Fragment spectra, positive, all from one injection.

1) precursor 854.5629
moz 854.566 | I 2 | id precursor; moz 795.492 | I 11 | id C45H73NaO8P+ loss of C3H9N; moz 671.501 | I 100; moz 649.519 | I 17; moz 513.237 | I 4; moz 467.253 | I 2; moz 265.252 | I 1; moz 184.073 | I 3; moz 146.982 | I 42 | id C2H5NaO4P+; moz 95.086 | I 1.
Call: C48H82NNaO8P+; most likely C48H82NO8P as [M+Na]+. No structure assigned. Confidence 0.87. RT = 51.3 min

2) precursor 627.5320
moz 627.534 | I 17 | id precursor; moz 341.304 | I 100 | id C21H41O3+; moz 203.179 | I 28 | id C15H23+; moz 133.101 | I 31 | id C10H13+; moz 131.085 | I 17 | id C10H11+; moz 123.117 | I 23 | id C9H15+; moz 119.085 | I 49 | id C9H11+; moz 109.101 | I 41 | id C8H13+; moz 107.086 | I 17 | id C8H11+; moz 105.070 | I 40 | id C8H9+; moz 97.101 | I 22 | id C7H13+; moz 95.085 | I 73 | id C7H11+; moz 93.070 | I 31 | id C7H9+; moz 91.054 | I 46 | id C7H7+.
Call: Best ion formula, uncertain: C41H71O4+. RT = 51.3 min

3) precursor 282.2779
moz 282.279 | I 100 | id precursor; moz 265.252 | I 48 | id C18H33O+ loss of NH3; moz 247.242 | I 71 | id C18H31+ loss of H2O + NH3; moz 149.132 | I 43 | id C11H17+ loss of C7H19NO; moz 135.117 | I 56 | id C10H15+ loss of C8H21NO; moz 128.107 | I 33 | id C7H14NO+ loss of C11H22; moz 121.101 | I 38 | id C9H13+ loss of C9H23NO; moz 114.091 | I 50 | id C6H12NO+ loss of C12H24; moz 111.117 | I 43 | id C8H15+ loss of C10H21NO; moz 111.080 | I 27 | id C7H11O+ loss of C11H25N; moz 109.101 | I 37 | id C8H13+ loss of C10H23NO; moz 100.076 | I 33 | id C5H10NO+ loss of C13H26; moz 97.101 | I 71 | id C7H13+ loss of C11H23NO; moz 95.086 | I 48 | id C7H11+ loss of C11H25NO.
Call: A weak lead: FA 18:1 amide, C18H35NO, [M+H]+. Confidence 0.53. RT = 51.4 min

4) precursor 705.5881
moz 688.250 | I 13; moz 479.454 | I 9; moz 417.693 | I 6; moz 412.107 | I 20; moz 394.236 | I 10 | id C18H37NO6P+; moz 313.115 | I 8; moz 184.075 | I 100 | id C12H10NO+.
Call: Probably SM 34:0;O2, C39H81N2O6P, as [M+H]+. Confidence 0.80. RT = 51.5 min

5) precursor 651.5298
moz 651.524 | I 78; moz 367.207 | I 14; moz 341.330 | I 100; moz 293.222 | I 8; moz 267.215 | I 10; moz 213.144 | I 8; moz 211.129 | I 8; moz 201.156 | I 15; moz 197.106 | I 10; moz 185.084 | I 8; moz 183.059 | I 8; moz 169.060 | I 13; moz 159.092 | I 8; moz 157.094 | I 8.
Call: Fragments with one fitting formula: 169.060 C7H9N2O3+, 159.092 C10H11N2+. RT = 51.6 min

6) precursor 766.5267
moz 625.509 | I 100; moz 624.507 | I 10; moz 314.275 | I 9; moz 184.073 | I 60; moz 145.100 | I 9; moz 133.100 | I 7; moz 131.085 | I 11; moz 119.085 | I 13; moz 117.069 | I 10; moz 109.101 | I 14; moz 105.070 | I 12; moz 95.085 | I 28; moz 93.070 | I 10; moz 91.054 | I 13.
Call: Best ion formula, uncertain: C43H75NO8P+. What was isolated is the M+2 isotope of that ion. Confidence 0.80. RT = 51.8 min

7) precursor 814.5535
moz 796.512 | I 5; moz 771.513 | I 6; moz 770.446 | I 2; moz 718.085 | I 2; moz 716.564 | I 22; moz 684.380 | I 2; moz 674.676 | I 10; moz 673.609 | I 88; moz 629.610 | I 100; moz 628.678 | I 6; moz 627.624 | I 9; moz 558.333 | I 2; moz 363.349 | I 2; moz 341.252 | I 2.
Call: A weak lead: PS 36:0, C42H82NO10P, [M+Na]+. RT = 51.8 min

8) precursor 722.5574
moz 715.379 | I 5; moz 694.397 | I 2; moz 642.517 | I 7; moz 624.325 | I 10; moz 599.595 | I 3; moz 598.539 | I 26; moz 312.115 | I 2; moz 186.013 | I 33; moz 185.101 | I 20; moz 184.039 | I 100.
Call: Best ion formula, uncertain: C39H79NO8P+. What was isolated is the M+2 isotope of that ion. Confidence 0.60. RT = 52.0 min

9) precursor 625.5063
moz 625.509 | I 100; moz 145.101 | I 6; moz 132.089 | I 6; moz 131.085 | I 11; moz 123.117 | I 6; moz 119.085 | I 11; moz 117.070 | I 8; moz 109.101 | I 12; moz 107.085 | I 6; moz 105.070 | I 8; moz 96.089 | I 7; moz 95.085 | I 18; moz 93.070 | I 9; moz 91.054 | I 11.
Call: Fragments with one fitting formula: 145.101 C11H13+, 131.085 C10H11+, 123.117 C9H15+, 119.085 C9H11+, 117.070 C9H9+, 109.101 C8H13+, 107.085 C8H11+, 105.070 C8H9+, 95.085 C7H11+, 93.070 C7H9+, 91.054 C7H7+. RT = 52.1 min

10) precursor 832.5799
moz 814.526 | I 6; moz 775.282 | I 2; moz 773.573 | I 79; moz 772.432 | I 3; moz 742.575 | I 4; moz 668.938 | I 3; moz 649.592 | I 10 | id C45H77O2+ loss of CH7NNaO6P; moz 550.505 | I 9; moz 536.110 | I 2; moz 505.307 | I 4; moz 184.013 | I 100 | id C5H8NNaO3P+.
Call: Best ion formula, uncertain: C46H84NNaO8P+. This scan alone may not settle the call. Confidence 0.69. RT = 52.2 min

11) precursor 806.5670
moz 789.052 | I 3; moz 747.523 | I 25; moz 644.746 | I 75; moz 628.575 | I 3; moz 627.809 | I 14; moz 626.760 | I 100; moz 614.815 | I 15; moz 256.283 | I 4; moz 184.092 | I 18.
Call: Best ion formula, uncertain: C46H81NO8P+. This scan alone may not settle the call. Much of the strong signal is not assigned to this ion. RT = 52.2 min

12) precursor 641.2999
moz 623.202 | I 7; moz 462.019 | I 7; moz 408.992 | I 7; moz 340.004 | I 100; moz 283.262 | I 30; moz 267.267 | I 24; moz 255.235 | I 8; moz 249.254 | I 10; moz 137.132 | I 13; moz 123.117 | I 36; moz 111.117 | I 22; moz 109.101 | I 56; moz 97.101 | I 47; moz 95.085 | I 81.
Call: Fragments with one fitting formula: 137.132 C10H17+, 123.117 C9H15+, 111.117 C8H15+, 109.101 C8H13+, 97.101 C7H13+, 95.085 C7H11+. RT = 52.2 min

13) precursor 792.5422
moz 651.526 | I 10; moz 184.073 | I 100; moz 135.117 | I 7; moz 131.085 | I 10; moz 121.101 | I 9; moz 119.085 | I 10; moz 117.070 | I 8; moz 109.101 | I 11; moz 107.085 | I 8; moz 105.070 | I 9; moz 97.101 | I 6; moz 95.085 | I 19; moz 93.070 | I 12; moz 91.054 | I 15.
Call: Best ion formula, uncertain: C45H77NO8P+. What was isolated is the M+2 isotope of that ion. Confidence 0.58. RT = 52.3 min

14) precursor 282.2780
moz 282.279 | I 100 | id precursor; moz 265.252 | I 32 | id C18H33O+ loss of NH3; moz 247.242 | I 39 | id C18H31+ loss of H2O + NH3; moz 163.148 | I 8; moz 149.132 | I 11 | id C11H17+ loss of C7H19NO; moz 135.117 | I 14 | id C10H15+ loss of C8H21NO; moz 128.107 | I 10 | id C7H14NO+ loss of C11H22; moz 121.101 | I 8 | id C9H13+ loss of C9H23NO; moz 114.091 | I 12 | id C6H12NO+ loss of C12H24; moz 111.117 | I 11 | id C8H15+ loss of C10H21NO; moz 109.101 | I 9 | id C8H13+ loss of C10H23NO; moz 100.076 | I 8 | id C5H10NO+ loss of C13H26; moz 97.101 | I 16 | id C7H13+ loss of C11H23NO; moz 95.085 | I 11 | id C7H11+ loss of C11H25NO.
Call: A weak lead: FA 18:1 amide, C18H35NO, [M+H]+. Confidence 0.53. RT = 52.4 min

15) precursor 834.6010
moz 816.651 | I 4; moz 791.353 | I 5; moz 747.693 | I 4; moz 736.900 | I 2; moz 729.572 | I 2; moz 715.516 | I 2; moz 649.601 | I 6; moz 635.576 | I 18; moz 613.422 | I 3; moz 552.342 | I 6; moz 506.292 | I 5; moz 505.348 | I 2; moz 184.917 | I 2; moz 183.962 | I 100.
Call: Best ion formula, uncertain: C48H85NO8P+. This scan alone may not settle the call. RT = 52.5 min

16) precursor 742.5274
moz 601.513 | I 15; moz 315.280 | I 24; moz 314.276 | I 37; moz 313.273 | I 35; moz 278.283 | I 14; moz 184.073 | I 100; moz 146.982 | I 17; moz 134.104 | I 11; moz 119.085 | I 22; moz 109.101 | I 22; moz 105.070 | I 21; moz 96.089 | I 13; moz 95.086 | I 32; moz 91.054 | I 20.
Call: Best ion formula, uncertain: C41H75NO8P+. What was isolated is the M+2 isotope of that ion. Confidence 0.53. RT = 52.7 min

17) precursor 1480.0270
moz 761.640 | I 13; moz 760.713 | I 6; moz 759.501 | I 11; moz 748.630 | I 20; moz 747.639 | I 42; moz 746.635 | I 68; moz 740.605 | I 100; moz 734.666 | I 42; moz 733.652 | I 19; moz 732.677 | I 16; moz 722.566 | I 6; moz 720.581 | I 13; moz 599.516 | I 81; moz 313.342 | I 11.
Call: Best ion formula, uncertain: C82H149N2O16P2+. This ion alone may not settle the call. Much of the strong signal is not assigned to this ion. RT = 52.7 min

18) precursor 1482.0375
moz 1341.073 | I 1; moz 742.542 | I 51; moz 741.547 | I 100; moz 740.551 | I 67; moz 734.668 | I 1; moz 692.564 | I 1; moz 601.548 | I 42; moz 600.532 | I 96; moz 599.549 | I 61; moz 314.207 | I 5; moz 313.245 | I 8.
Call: Best ion formula, uncertain: C83H151O17P2+. This scan alone may not settle the call. Much of the strong signal is not assigned to this ion. RT = 52.8 min

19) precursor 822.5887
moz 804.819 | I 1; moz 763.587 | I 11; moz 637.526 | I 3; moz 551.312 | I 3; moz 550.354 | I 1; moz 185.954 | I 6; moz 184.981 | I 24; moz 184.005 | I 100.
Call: Best ion formula, uncertain: C47H83NO8P+. What was isolated is the M+2 isotope of that ion. RT = 52.8 min

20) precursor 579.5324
moz 579.534 | I 100 | id precursor; moz 267.268 | I 10 | id C18H35O+; moz 249.257 | I 3; moz 239.237 | I 17 | id C16H31O+; moz 221.226 | I 3; moz 165.163 | I 3; moz 151.148 | I 7 | id C11H19+; moz 137.132 | I 15 | id C10H17+; moz 125.132 | I 5 | id C9H17+; moz 123.117 | I 34 | id C9H15+; moz 111.117 | I 14 | id C8H15+; moz 109.101 | I 55 | id C8H13+; moz 97.101 | I 34 | id C7H13+; moz 95.085 | I 81 | id C7H11+.
Call: Best ion formula, uncertain: C37H71O4+. RT = 53.0 min

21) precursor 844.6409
moz 826.616 | I 21; moz 786.681 | I 32; moz 785.571 | I 100 | id C44H82O9P+ loss of C3H9N; moz 784.579 | I 21; moz 757.553 | I 11; moz 746.689 | I 14; moz 703.718 | I 10; moz 661.582 | I 18; moz 659.588 | I 85; moz 658.512 | I 20; moz 657.570 | I 38 | id C42H75NO4+•; moz 637.837 | I 10; moz 588.428 | I 10; moz 562.300 | I 13.
Call: Best ion formula, uncertain: C47H91NO9P+. This scan alone may not settle the call. Confidence 0.70. RT = 53.0 min

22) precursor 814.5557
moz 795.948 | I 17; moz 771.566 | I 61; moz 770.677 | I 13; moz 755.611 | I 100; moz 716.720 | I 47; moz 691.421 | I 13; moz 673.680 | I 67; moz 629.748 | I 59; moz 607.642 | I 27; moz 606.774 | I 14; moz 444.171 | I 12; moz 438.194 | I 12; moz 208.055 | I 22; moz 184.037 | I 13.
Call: Best ion formula, uncertain: C42H82NNaO10P+. This scan alone may not settle the call. Much of the strong signal is not assigned to this ion. RT = 53.1 min

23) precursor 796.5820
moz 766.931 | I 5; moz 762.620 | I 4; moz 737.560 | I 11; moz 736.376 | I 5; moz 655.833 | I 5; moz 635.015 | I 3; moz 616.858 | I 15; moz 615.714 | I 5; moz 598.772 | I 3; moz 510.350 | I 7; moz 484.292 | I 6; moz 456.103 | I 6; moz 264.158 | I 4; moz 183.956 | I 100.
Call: Best ion formula, uncertain: C45H83NO8P+. This scan alone may not settle the call. Confidence 0.80. RT = 53.1 min

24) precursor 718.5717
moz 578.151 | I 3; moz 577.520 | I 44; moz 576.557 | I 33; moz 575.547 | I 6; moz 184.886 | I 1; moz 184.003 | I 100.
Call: Best ion formula, uncertain: C40H81NO7P+. This scan alone may not settle the call. RT = 53.2 min

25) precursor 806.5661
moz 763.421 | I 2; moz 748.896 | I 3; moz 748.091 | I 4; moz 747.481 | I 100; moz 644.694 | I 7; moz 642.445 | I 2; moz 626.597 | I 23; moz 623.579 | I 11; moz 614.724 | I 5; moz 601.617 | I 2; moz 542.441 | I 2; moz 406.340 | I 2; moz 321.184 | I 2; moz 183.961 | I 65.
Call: Best ion formula, uncertain: C46H81NO8P+. RT = 53.2 min

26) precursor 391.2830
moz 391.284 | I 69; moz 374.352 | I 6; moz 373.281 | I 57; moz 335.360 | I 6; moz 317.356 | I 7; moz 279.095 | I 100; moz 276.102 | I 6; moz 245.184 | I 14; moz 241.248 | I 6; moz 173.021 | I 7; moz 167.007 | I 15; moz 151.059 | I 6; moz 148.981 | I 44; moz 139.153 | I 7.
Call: Best ion formula, uncertain: C24H39O4+. This scan alone may not settle the call. Much of the strong signal is not assigned to this ion. RT = 53.2 min

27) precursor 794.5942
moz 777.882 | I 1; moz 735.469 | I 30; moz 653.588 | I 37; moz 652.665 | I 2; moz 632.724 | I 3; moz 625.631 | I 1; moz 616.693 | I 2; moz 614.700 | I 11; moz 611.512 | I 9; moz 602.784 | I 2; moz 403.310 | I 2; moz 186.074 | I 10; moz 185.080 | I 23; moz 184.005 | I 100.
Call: Best ion formula, uncertain: C46H83NO7P+. What was isolated is the M+2 isotope of that ion. RT = 53.3 min

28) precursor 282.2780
moz 282.279 | I 100 | id precursor; moz 265.252 | I 32 | id C18H33O+ loss of NH3; moz 247.242 | I 38 | id C18H31+ loss of H2O + NH3; moz 163.148 | I 8; moz 149.132 | I 12 | id C11H17+ loss of C7H19NO; moz 135.117 | I 13 | id C10H15+ loss of C8H21NO; moz 128.107 | I 10 | id C7H14NO+ loss of C11H22; moz 121.101 | I 10 | id C9H13+ loss of C9H23NO; moz 114.091 | I 12 | id C6H12NO+ loss of C12H24; moz 111.117 | I 11 | id C8H15+ loss of C10H21NO; moz 109.101 | I 9 | id C8H13+ loss of C10H23NO; moz 100.076 | I 7 | id C5H10NO+ loss of C13H26; moz 97.101 | I 17 | id C7H13+ loss of C11H23NO; moz 95.086 | I 11 | id C7H11+ loss of C11H25NO.
Call: A weak lead: FA 18:1 amide, C18H35NO, [M+H]+. Confidence 0.53. RT = 53.5 min

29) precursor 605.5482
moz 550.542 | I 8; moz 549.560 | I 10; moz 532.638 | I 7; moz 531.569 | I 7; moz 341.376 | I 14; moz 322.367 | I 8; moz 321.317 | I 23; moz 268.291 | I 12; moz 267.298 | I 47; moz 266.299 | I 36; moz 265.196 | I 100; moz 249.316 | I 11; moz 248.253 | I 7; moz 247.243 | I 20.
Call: Best ion formula, uncertain: C39H73O4+. RT = 53.6 min

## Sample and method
Organism or sample type: Mus musculus
Instrument: LTQ Orbitrap Velos
Sample metadata: method: LC-MS/MS lipidomics, positive mode, C18 150 mm; material: brain cortex; extract: MPLEx chloroform/methanol, lipid phase; strain: C57BL/6J; time: 1 days; treatment: West Nile virus E218A mutant
Title: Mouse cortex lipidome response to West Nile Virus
